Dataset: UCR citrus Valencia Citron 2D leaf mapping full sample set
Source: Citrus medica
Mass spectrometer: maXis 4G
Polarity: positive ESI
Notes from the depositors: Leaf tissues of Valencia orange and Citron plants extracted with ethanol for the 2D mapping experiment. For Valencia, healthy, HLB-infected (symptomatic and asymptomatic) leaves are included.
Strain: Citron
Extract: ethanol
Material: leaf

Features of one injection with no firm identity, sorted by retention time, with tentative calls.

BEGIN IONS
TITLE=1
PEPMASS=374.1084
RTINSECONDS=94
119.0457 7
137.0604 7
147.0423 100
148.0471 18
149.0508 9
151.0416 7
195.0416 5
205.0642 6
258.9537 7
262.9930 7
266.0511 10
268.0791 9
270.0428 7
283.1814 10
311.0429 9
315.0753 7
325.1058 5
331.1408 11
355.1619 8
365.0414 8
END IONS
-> Tentative composition C15H20NO10+. This ion alone may not settle the call. (p = 0.66).
Peak assignments: 137.0604: C8H9O2+; 147.0423: C9H7O2+; 266.0511: C8H12NO9+; 268.0791: C12H14NO6+; 270.0428: C7H12NO10+

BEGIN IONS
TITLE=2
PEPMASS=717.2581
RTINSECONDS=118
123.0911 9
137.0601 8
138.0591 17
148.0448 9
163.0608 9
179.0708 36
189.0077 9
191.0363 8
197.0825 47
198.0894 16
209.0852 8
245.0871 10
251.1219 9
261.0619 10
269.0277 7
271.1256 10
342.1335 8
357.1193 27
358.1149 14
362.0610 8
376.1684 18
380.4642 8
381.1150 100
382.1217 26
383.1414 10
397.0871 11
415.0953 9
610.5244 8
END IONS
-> Composition C32H45O18+; not identified further. This scan alone may not settle the call. (p = 0.97).
Ranked candidates for C16H22O9 [2M+H]+: COc1ccc(CCC(=O)O)c(OC2OC(CO)C(O)C(O)C2O)c1: 0.30; COc1c(CCC(=O)O)cccc1OC1OC(CO)C(O)C(O)C1O: 0.04; none of these: 0.66
Peak assignments: 137.0601: C8H9O2+; 163.0608: C6H11O5+; 179.0708: C10H11O3+; 245.0871: C7H17O9+; 261.0619: C10H13O8+; 269.0277: C11H9O8+; 357.1193: C16H21O9+; 381.1150: C18H21O9+; 383.1414: C29H19O+; 415.0953: C10H23O17+

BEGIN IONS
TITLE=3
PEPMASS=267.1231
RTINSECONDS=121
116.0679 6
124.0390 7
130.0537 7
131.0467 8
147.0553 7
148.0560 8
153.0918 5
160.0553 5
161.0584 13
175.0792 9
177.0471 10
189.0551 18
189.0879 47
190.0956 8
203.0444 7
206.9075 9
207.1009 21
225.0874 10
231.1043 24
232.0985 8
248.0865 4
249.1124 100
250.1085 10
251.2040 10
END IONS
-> Composition C14H19O5+; not identified further. This scan alone may not settle the call. (p = 0.92).
Ranked candidates for C14H18O5 [M+H]+: COC1=CC(=O)C2CC=CC(CC(=O)O)C2(C)C1O: 0.05; CC(C)(O)C1Cc2ccc(CCC(=O)O)c(O)c2O1: 0.03; CC(C)(O)C1Cc2c(ccc(CCC(=O)O)c2O)O1: 0.03; none of these: 0.89
Peak assignments: 153.0918: C9H13O2+; 161.0584: C10H9O2+; 189.0551: C11H9O3+ (C3H10O2 lost); 207.1009: C12H15O3+ (C2H4O2 lost); 249.1124: C14H17O4+ (H2O lost)

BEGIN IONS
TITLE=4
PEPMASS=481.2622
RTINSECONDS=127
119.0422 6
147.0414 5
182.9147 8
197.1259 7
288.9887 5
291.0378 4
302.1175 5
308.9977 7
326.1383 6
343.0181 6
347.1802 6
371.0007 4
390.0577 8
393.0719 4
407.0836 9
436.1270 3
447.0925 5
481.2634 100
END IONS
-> Composition C20H42NaO11+; not identified further. This ion alone may not settle the call.

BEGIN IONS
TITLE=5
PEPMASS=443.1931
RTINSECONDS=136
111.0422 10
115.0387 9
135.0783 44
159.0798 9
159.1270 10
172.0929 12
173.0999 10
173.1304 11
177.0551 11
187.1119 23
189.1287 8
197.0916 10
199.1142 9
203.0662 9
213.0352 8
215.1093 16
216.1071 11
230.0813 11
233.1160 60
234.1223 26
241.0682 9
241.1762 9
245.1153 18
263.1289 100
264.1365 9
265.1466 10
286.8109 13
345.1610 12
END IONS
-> [M+H]+ of C21H30O10; a weak lead is CC(C=CC1(O)C(C)=CC(=O)CC1(C)COC1OC(CO)C(O)C(O)C1O)=CC(=O)O or something close to it. (p = 0.58).
Ranked candidates for C21H30O10 [M+H]+: CC(C=CC1(O)C(C)=CC(=O)CC1(C)COC1OC(CO)C(O)C(O)C1O)=CC(=O)O: 0.32; CC(C=CC1(O)C(COC2OC(CO)C(O)C(O)C2O)=CC(=O)CC1(C)C)=CC(=O)O: 0.05; none of these: 0.63
Peak assignments: 115.0387: C5H7O3+; 159.0798: C11H11O+; 177.0551: C10H9O3+; 187.1119: C13H15O+; 233.1160: C14H17O3+; 241.0682: C11H13O6+; 245.1153: C15H17O3+; 263.1289: C15H19O4+

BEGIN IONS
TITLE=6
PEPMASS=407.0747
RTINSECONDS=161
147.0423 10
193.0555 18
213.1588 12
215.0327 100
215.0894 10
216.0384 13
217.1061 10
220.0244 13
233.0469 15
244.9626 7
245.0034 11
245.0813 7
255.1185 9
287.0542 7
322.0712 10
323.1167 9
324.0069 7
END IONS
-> Tentative composition C17H20KO9+. This scan alone may not settle the call. (p = 0.70).
Peak assignments: 147.0423: C9H7O2+; 215.0894: C10H15O5+; 217.1061: C10H17O5+; 245.0034: C7H10KO7+; 245.0813: C14H13O4+

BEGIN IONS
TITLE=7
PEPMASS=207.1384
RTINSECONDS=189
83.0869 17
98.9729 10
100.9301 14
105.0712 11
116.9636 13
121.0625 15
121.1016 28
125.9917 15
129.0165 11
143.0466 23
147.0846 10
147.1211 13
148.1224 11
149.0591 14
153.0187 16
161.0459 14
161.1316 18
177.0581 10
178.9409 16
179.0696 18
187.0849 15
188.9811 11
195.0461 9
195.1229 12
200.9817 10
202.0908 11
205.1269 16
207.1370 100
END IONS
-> Composition C13H19O2+; not identified further. Much of the strong signal is not assigned to this ion.

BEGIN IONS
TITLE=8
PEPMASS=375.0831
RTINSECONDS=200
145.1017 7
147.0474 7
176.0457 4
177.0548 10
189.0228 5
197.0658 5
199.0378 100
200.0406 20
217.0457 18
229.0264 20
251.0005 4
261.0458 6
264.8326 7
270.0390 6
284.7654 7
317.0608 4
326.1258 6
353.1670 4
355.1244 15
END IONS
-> Tentative composition C20H16NaO6+. (p = 0.61).
Peak assignments: 177.0548: C10H9O3+; 199.0378: C12H7O3+; 217.0457: C10H10NaO4+

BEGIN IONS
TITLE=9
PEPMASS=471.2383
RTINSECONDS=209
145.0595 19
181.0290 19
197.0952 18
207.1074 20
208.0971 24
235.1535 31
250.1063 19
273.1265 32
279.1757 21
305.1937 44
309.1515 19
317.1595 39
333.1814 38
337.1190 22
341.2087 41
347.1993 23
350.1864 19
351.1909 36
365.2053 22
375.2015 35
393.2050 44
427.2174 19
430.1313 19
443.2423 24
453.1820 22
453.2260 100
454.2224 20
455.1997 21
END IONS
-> Tentative composition C27H35O7+. (p = 0.82).
Peak assignments: 197.0952: C14H13O+; 235.1535: C11H23O5+; 279.1757: C20H23O+; 305.1937: C15H29O6+; 317.1595: C15H25O7+; 333.1814: C23H25O2+; 341.2087: C22H29O3+; 347.1993: C24H27O2+; 393.2050: C25H29O4+ (C2H6O3 lost); 443.2423: C26H35O6+ (CO lost); 453.2260: C27H33O6+ (H2O lost)

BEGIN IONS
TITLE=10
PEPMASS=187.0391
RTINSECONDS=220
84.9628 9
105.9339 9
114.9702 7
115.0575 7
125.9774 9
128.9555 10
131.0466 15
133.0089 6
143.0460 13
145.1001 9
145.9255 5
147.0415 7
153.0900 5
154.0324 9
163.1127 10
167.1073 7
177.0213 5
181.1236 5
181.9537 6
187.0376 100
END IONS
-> Tentative composition C11H7O3+.

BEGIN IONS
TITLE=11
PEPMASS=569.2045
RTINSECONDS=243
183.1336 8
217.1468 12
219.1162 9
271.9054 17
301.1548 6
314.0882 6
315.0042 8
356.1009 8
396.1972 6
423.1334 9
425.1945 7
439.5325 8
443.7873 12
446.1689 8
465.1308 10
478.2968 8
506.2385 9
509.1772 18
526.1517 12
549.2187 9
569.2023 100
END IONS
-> Tentative composition C28H34NaO11+. This ion alone may not settle the call.

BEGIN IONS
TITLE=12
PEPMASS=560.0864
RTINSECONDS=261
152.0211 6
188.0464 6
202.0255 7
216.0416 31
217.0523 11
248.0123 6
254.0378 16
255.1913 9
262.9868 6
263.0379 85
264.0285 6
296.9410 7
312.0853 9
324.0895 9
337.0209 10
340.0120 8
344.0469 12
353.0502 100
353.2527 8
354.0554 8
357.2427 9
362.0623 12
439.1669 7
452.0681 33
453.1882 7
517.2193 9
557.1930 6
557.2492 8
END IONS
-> Tentatively Cc1cc2c(-c3cccc(C=CC(=O)O)c3)c(CC(=O)Nc3ccc(F)cc3C(F)(F)F)c(=O)oc2cc1Cl (C28H18ClF4NO5, [M+H]+). This scan alone may not settle the call. (p = 0.65).
Ranked candidates for C28H18ClF4NO5 [M+H]+: Cc1cc2c(-c3cccc(C=CC(=O)O)c3)c(CC(=O)Nc3ccc(F)cc3C(F)(F)F)c(=O)oc2cc1Cl: 0.65; none of these: 0.35

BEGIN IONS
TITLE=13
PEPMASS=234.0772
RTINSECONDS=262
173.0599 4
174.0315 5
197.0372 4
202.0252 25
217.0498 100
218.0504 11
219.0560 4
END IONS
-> Losses from the precursor: NH3 to 217.0498. Tentative formulas, best first: C12H12NO4+ (48% of fragment height). If C12H12NO4+: peaks explained: 217.0498 C12H9O4+, 173.0599 C11H9O2+. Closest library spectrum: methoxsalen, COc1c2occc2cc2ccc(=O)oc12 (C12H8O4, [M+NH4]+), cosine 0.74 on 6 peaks; too weak to name it.

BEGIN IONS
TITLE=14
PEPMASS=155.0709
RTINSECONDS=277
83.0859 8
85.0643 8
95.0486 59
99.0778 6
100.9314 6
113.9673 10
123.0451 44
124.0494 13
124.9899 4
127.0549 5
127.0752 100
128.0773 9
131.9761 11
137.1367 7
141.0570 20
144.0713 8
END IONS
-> C8H11O3+; most likely C8H10O3 as [M+H]+. No structure assigned. This scan alone may not settle the call. (p = 0.76).
Peak assignments: 83.0859: C6H11+ (C2O3 lost); 85.0643: C5H9O+ (C3H2O2 lost); 95.0486: C6H7O+ (C2H4O2 lost); 127.0752: C7H11O2+ (CO lost)

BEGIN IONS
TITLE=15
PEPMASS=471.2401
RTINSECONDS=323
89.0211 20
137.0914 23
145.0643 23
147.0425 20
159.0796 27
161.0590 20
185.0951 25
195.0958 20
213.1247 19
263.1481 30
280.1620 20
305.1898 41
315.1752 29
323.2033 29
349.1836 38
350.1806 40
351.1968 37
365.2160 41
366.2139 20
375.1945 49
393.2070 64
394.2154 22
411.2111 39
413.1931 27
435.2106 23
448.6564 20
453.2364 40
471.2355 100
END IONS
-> Tentative composition C27H35O7+. This scan alone may not settle the call.

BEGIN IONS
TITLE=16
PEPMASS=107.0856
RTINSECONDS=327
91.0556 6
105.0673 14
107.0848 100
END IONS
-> Tentative composition C8H11+. This scan alone may not settle the call.

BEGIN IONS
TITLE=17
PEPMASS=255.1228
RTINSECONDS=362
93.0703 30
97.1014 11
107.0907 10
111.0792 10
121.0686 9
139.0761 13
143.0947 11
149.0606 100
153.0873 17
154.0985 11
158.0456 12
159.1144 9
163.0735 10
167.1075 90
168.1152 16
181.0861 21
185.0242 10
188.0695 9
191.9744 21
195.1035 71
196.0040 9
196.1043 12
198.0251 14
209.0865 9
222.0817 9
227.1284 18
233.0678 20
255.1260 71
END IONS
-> Losses from the precursor: CO to 227.1284, C6H10O5 to 93.0703.

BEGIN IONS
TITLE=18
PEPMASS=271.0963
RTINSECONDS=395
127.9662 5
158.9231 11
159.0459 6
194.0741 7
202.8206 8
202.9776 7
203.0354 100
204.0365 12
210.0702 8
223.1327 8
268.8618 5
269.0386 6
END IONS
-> Composition C16H15O4+; not identified further. This scan alone may not settle the call.

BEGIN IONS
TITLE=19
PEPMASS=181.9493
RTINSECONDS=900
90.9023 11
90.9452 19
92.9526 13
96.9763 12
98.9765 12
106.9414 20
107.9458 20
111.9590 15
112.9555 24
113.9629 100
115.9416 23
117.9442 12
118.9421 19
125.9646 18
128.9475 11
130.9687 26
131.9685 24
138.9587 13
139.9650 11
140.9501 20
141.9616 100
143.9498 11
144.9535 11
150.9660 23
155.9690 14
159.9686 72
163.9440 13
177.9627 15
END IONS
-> Reads as inorganic or metal-containing ion. This scan alone may not settle the call. (p = 0.78)
